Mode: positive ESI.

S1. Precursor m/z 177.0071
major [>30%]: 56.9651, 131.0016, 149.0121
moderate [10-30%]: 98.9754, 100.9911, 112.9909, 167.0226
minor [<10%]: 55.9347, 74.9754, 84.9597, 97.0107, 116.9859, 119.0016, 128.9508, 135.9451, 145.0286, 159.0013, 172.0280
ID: Probably not a sample metabolite as such: calcium adduct ion, CaC4H9O5+. (p = 0.95). RT = 2.0 min

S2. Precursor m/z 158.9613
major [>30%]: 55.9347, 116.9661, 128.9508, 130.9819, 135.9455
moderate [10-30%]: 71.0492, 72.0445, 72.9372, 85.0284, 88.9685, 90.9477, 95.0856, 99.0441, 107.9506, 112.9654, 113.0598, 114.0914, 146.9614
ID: Likely inorganic or metal-containing ion. (p = 0.80). RT = 2.0 min

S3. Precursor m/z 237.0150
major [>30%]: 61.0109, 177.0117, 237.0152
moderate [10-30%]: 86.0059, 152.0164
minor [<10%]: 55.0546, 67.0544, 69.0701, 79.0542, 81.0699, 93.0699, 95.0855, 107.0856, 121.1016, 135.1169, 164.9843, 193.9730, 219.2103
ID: Tentatively 2-(4,5-dihydro-1,3-thiazol-2-yl)-1,3-benzothiazol-6-ol, Oc1ccc2nc(C3=NCCS3)sc2c1 (C10H8N2OS2, [M+H]+). (p = 0.52). RT = 2.0 min.
Fragment ions: 237.0152 precursor | 177.0117 C8H5N2OS+ | 152.0164 C7H6NOS+ | 86.0059 C3H4NS+ | 79.0542 C6H7+ | 61.0109 C2H5S+
Candidates for C10H8N2OS2 [M+H]+, with the chance of each: 2-(4,5-dihydro-1,3-thiazol-2-yl)-1,3-benzothiazol-6-ol, Oc1ccc2nc(C3=NCCS3)sc2c1 (0.52) | 2-(4,5-dihydro-1,3-thiazol-2-yl)-1,2-benzothiazol-3-one, O=c1c2ccccc2sn1C1=NCCS1 (0.04) | 2-(4,5-dihydro-1,3-thiazol-2-yl)-1,3-benzothiazol-4-ol, Oc1cccc2sc(C3=NCCS3)nc12 (0.04) | other (0.40)

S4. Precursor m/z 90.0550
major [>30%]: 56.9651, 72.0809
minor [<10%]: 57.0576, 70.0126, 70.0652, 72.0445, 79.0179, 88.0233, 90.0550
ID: Ion formula C3H8NO2+; adduct and structure open. Much of the strong signal is not assigned to this ion. RT = 2.0 min

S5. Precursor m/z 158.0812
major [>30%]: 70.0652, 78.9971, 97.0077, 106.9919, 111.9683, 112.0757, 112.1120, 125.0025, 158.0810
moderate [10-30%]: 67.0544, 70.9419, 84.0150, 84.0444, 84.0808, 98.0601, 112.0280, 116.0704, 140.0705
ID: Ion formula C7H12NO3+; adduct and structure open. RT = 2.0 min

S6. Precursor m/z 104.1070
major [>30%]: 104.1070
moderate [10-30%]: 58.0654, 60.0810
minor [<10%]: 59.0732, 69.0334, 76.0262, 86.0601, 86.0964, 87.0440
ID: [M]+ of C5H14NO, probably Choline, C[N+](C)(C)CCO. Likely class: Organonitrogen compounds. (p = 0.77). RT = 2.0 min.
Fragment ions: 104.1070 precursor | 60.0810 C3H10N+ protonated trimethylamine | 58.0654 C3H8N+ dimethyliminium
Candidates for C5H14NO [M]+, with the chance of each: Choline, C[N+](C)(C)CCO (0.77) | other (0.23)

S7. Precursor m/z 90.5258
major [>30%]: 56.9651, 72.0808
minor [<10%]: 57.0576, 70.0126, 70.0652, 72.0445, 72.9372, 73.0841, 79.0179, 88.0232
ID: No annotation. RT = 2.0 min

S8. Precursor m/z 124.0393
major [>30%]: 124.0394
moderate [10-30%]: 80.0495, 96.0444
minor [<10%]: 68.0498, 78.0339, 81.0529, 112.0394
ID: [M+H]+ of C6H5NO2; probably nicotinic acid, O=C(O)c1cccnc1 or a near isomer. (p = 0.75). RT = 2.0 min.
Fragment ions: 124.0394 precursor | 96.0444 C5H6NO+ | 80.0495 C5H6N+ | 78.0339 C5H4N+ | 68.0498 C4H6N+
Candidates for C6H5NO2 [M+H]+, with the chance of each: nicotinic acid, O=C(O)c1cccnc1 (0.38) | Isonicotinic acid, O=C(O)c1ccncc1 (0.07) | 1,4-dihydrofuro[3,4-b]pyrrol-6-one, O=C1OCc2cc[nH]c21 (0.03) | other (0.52)

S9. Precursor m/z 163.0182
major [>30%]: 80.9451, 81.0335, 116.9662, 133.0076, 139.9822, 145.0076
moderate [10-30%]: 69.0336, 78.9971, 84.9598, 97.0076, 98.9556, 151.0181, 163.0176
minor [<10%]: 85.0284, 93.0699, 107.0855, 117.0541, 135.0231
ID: Precursor loses H2O to 145.0076, CH2O to 133.0076. By mass alone: 85.0284 C4H5O2+, 69.0336 C4H5O+. RT = 2.0 min

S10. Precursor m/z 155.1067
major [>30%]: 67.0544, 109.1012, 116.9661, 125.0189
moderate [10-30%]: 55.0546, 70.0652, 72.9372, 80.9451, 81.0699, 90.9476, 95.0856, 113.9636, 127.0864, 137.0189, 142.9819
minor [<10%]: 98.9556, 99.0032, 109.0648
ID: Precursor loses CH2O2 to 109.1012, C2H4O2 to 95.0856. By mass alone: 127.0864 C6H11N2O+, 109.1012 C8H13+, 109.0648 C7H9O+, 95.0856 C7H11+, 81.0699 C6H9+, 67.0544 C5H7+, 55.0546 C4H7+. RT = 2.1 min

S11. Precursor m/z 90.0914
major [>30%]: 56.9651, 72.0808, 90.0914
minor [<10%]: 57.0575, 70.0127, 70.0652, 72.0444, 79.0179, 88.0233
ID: [M+H]+ of C4H11NO; a weak lead is Dimethylethanolamine, CN(C)CCO or something close to it. (p = 0.51). RT = 2.1 min.
Fragment ions: 90.0914 precursor | 72.0808 C4H10N+
Candidates for C4H11NO [M+H]+, with the chance of each: Dimethylethanolamine, CN(C)CCO (0.49) | other (0.51)

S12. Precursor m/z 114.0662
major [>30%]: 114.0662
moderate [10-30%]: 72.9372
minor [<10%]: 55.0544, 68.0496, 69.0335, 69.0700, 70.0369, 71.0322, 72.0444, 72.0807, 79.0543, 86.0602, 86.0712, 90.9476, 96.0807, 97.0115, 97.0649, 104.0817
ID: Ion formula C4H8N3O+; adduct and structure open. RT = 2.1 min

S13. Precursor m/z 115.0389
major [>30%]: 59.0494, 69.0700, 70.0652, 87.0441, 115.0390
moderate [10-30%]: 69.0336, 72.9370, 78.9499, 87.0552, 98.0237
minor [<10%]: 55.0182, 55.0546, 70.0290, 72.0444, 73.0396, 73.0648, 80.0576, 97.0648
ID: Precursor loses CO to 87.0441, CH2O2 to 69.0336. By mass alone: 87.0441 C4H7O2+, 73.0396 C2H5N2O+, 70.0290 C3H4NO+, 69.0336 C4H5O+, 59.0494 C3H7O+, 55.0546 C4H7+, 55.0182 C3H3O+. RT = 2.1 min

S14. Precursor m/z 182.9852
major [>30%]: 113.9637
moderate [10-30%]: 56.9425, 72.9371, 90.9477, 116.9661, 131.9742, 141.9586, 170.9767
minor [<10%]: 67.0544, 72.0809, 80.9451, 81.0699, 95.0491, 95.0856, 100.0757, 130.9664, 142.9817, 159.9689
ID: Likely inorganic or metal-containing ion. (p = 0.80). RT = 2.1 min

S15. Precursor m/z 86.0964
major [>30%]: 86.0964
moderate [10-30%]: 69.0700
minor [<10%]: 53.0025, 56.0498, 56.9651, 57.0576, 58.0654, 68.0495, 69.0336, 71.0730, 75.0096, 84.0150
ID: Ion C5H12N+, likely [M+H]+ of C5H11N; structure open. (p = 0.80). RT = 2.1 min.
Fragment ions: 86.0964 precursor | 69.0700 C5H9+ | 58.0654 C3H8N+ | 56.0498 C3H6N+
Candidates for C5H11N [M+H]+, with the chance of each: pentan-2-imine, CCCC(C)=N (0.07) | Piperidine, C1CCNCC1 (0.06) | 2-methylbutan-1-imine, CCC(C)C=N (0.03) | other (0.84)

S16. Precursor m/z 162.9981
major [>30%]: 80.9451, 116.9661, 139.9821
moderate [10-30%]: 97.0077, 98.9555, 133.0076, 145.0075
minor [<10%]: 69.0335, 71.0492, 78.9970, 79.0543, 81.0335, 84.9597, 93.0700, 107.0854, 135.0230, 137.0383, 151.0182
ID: Likely inorganic or metal-containing ion. A better scan would help confirm this. (p = 0.78). RT = 2.1 min

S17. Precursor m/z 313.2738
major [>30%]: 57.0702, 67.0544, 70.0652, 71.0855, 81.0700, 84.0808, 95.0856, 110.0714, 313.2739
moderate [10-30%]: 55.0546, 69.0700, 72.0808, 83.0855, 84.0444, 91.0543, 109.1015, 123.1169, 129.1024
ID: By mass alone: 123.1169 C9H15+, 110.0714 C5H8N3+, 109.1015 C8H13+, 95.0856 C7H11+, 91.0543 C7H7+, 84.0808 C5H10N+, 84.0444 C4H6NO+, 83.0855 C6H11+, 81.0700 C6H9+, 72.0808 C4H10N+, 71.0855 C5H11+, 70.0652 C4H8N+, 69.0700 C5H9+, 67.0544 C5H7+, 57.0702 C4H9+, 55.0546 C4H7+. Possible markers: 110.0714 (histidine immonium), 91.0543 (benzyl or tropylium), 84.0808 (lysine or pipecolate immonium). RT = 2.1 min

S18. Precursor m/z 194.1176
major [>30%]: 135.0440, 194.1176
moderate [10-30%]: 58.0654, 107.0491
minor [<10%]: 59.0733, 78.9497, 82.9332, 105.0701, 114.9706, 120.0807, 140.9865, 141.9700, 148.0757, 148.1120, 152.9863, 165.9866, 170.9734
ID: Tentatively (4-carboxyphenyl)methyl-trimethylazanium, C[N+](C)(C)Cc1ccc(C(=O)O)cc1 (C11H16NO2, [M]+). (p = 0.56). RT = 2.1 min.
Fragment ions: 194.1176 precursor | 135.0440 C8H7O2+ | 107.0491 C7H7O+ | 58.0654 C3H8N+
Candidates for C11H16NO2 [M]+, with the chance of each: (4-carboxyphenyl)methyl-trimethylazanium, C[N+](C)(C)Cc1ccc(C(=O)O)cc1 (0.56) | (3-carboxyphenyl)methyl-trimethylazanium, C[N+](C)(C)Cc1cccc(C(=O)O)c1 (0.06) | other (0.38)

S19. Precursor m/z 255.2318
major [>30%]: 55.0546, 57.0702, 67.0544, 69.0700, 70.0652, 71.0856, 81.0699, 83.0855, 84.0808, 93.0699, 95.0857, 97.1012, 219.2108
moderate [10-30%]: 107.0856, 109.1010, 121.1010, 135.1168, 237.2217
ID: Precursor loses H2O to 237.2217, 2 H2O to 219.2108. By mass alone: 109.1010 C8H13+, 97.1012 C7H13+, 95.0857 C7H11+, 83.0855 C6H11+, 81.0699 C6H9+, 71.0856 C5H11+, 69.0700 C5H9+, 67.0544 C5H7+, 57.0702 C4H9+, 55.0546 C4H7+. RT = 2.2 min

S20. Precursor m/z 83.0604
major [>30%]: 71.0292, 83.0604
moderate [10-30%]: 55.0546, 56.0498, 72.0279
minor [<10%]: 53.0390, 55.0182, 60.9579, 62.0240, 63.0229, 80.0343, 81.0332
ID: Ion C4H7N2+, likely [M+H]+ of C4H6N2; structure open. RT = 2.2 min

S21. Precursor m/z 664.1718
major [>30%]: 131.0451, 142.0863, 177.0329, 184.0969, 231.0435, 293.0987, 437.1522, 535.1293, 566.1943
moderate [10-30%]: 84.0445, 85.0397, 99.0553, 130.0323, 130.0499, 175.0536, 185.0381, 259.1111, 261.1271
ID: Precursor loses H3PO4 to 566.1943, C5H7NO3 to 535.1293. By mass alone: 142.0863 C7H12NO2+, 130.0499 C5H8NO3+, 99.0553 C4H7N2O+, 85.0397 C3H5N2O+, 84.0445 C4H6NO+. Possible markers: 84.0445 (glutamate or glutamine fragment). RT = 2.2 min

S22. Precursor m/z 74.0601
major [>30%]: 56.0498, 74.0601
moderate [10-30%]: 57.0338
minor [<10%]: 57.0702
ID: Tentatively Aminoacetone, CC(=O)CN (C3H7NO, [M+H]+). (p = 0.52). RT = 2.2 min.
Fragment ions: 74.0601 precursor | 57.0338 C3H5O+ | 56.0498 C3H6N+
Candidates for C3H7NO [M+H]+, with the chance of each: Aminoacetone, CC(=O)CN (0.52) | other (0.48)

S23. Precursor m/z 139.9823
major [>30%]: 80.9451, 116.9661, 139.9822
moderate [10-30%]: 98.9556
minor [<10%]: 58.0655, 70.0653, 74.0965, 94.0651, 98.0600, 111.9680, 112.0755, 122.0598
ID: Likely inorganic or metal-containing ion. (p = 0.80). RT = 2.2 min

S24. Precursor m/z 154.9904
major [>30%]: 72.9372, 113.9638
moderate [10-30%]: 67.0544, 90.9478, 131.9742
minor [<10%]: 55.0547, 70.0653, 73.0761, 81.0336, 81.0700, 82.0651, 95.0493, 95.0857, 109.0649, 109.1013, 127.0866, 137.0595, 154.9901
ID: Probably not a sample metabolite as such: iron adduct ion, FeC4H7N2O+. (p = 0.91). RT = 2.3 min

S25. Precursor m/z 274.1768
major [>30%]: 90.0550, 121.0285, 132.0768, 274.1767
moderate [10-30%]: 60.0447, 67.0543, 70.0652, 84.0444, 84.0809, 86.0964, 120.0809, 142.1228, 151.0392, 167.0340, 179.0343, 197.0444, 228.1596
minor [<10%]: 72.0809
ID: Ion C12H24N3O4+, likely [M+H]+ of C12H23N3O4; structure open. A better scan would help confirm this. (p = 0.89). RT = 2.3 min.
Fragment ions: 274.1767 precursor | 142.1228 C8H16NO+ | 132.0768 C4H10N3O2+ | 121.0285 C7H5O2+ | 120.0809 C8H10N+ | 90.0550 C3H8NO2+ | 86.0964 C5H12N+ | 84.0809 C5H10N+ | 84.0444 C4H6NO+ | 72.0809 C4H10N+ | 70.0652 C4H8N+ | 67.0543 C5H7+ | 60.0447 C2H6NO+

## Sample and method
Source: Mus musculus
Instrument: Q Exactive
Study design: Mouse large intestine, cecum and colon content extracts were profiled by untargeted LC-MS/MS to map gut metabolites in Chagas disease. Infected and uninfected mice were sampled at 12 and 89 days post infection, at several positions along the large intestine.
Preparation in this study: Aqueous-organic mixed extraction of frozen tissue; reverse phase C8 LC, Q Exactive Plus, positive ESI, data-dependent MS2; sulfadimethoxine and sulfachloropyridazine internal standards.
Sample: time: 89 days post infection; treatment: uninfected control; setting: 2.5 cm from anus; health: healthy; method: reverse phase C8, positive ESI, Q Exactive Plus, ddMS2; material: large intestine tissue
Study: Mice GIMap Large-Intestine Positive
